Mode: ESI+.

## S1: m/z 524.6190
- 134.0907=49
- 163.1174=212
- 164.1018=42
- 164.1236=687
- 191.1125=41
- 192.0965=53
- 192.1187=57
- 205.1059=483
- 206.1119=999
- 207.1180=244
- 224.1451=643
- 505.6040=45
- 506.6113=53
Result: Likely inorganic or metal-containing ion. This scan alone may not settle the call. RT 11.7 min.

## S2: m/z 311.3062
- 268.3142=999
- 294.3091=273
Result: The ion is C19H39N2O+. This scan alone may not settle the call. Much of the strong signal is not assigned to this ion. RT 11.9 min.

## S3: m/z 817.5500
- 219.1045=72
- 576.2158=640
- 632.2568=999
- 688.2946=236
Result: Best ion formula, uncertain: C48H73N4O7+. This scan alone may not settle the call. Much of the strong signal is not assigned to this ion. RT 12.0 min.

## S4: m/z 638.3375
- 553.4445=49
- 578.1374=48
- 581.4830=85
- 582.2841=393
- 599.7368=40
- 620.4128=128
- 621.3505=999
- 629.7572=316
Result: Best ion formula, uncertain: C33H54NO7P2+. Another ion of the same compound would help confirm this. Much of the strong signal is not assigned to this ion. RT 12.1 min.

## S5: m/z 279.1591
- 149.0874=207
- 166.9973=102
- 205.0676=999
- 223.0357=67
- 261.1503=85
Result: The ion is C16H23O4+. This scan alone may not settle the call. Much of the strong signal is not assigned to this ion. RT 12.1 min.

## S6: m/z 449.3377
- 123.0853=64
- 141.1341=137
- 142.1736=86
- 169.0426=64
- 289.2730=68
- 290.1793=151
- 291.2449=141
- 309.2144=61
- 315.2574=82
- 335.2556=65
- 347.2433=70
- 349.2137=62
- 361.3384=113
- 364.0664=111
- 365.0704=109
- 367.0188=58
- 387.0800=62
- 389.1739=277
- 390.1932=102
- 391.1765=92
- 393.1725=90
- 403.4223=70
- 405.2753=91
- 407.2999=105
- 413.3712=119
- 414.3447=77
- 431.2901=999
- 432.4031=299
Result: Best ion formula, uncertain: C26H45N2O4+. This scan alone may not settle the call. RT 12.3 min.

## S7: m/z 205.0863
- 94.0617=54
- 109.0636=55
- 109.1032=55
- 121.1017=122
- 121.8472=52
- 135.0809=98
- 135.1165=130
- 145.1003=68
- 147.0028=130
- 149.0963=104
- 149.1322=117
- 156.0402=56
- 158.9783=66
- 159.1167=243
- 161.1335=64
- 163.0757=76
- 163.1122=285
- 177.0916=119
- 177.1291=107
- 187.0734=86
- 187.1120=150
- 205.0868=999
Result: Best ion formula, uncertain: C12H13O3+. This scan alone may not settle the call. RT 12.4 min.

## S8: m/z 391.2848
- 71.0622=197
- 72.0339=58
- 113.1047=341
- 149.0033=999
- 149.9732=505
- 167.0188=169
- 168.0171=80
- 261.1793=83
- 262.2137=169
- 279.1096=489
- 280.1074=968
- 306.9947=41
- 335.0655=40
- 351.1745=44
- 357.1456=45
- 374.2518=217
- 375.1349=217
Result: Best ion formula, uncertain: C24H39O4+. This scan alone may not settle the call. Much of the strong signal is not assigned to this ion. RT 12.4 min.

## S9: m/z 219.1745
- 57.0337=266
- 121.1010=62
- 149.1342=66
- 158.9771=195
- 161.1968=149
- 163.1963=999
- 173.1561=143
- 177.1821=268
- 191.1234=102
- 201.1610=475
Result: Best ion formula, uncertain: C15H23O+. This scan alone may not settle the call. RT 12.5 min.

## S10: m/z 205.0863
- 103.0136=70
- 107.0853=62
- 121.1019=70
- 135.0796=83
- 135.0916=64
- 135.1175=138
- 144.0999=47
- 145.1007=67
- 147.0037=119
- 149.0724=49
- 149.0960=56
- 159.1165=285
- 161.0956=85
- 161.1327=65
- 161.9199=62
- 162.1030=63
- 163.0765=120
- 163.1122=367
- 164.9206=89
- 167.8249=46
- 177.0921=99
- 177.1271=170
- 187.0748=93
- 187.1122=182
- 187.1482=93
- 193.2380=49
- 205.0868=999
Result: Best ion formula, uncertain: C12H13O3+. This scan alone may not settle the call. RT 12.9 min.

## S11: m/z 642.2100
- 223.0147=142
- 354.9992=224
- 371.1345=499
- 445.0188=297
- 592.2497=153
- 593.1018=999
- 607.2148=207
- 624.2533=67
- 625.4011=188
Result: Likely siloxane background ion. This scan alone may not settle the call. RT 13.0 min.

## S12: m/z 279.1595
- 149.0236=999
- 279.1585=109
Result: [M+H]+ of C16H22O4; a weak lead is Dibutyl phthalate, CCCCOC(=O)c1ccccc1C(=O)OCCCC or something close to it. RT 13.0 min.
Candidates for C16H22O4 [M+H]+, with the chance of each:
Dibutyl phthalate, CCCCOC(=O)c1ccccc1C(=O)OCCCC: 34%
Octyl hydrogen phthalate, CCCCCCCCOC(=O)c1ccccc1C(=O)O: 7%
Diisobutyl phthalate, CC(C)COC(=O)c1ccccc1C(=O)OCC(C)C: 6%
not listed: 53%
Peak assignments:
279.1585 precursor
149.0236 C8H5O3+

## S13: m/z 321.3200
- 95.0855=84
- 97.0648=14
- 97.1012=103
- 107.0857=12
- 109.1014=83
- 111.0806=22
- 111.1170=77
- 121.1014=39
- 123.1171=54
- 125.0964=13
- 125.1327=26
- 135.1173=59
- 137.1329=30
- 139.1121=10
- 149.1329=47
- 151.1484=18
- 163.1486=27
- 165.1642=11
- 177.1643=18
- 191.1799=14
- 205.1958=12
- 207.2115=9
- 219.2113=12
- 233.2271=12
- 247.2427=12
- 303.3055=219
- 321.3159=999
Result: Fragments with one fitting formula: 121.1014 C9H13+, 111.1170 C8H15+, 111.0806 C7H11O+, 109.1014 C8H13+, 107.0857 C8H11+, 97.1012 C7H13+, 97.0648 C6H9O+, 95.0855 C7H11+. RT 13.7 min.

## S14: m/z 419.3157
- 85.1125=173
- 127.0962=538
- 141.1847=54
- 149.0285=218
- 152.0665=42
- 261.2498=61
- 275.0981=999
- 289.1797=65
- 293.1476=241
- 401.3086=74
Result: The ion is C26H43O4+. This scan alone may not settle the call. Much of the strong signal is not assigned to this ion. RT 13.8 min.

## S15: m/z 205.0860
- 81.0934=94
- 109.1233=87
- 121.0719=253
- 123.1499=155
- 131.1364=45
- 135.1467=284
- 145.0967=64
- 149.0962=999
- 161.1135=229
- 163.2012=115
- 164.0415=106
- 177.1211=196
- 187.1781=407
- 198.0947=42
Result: Best ion formula, uncertain: C12H13O3+. Much of the strong signal is not assigned to this ion. RT 13.8 min.

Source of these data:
Instrument: LTQ Velos ETD
Run type: pooled QC
Method: LC-MS/MS lipidomics, positive mode
Data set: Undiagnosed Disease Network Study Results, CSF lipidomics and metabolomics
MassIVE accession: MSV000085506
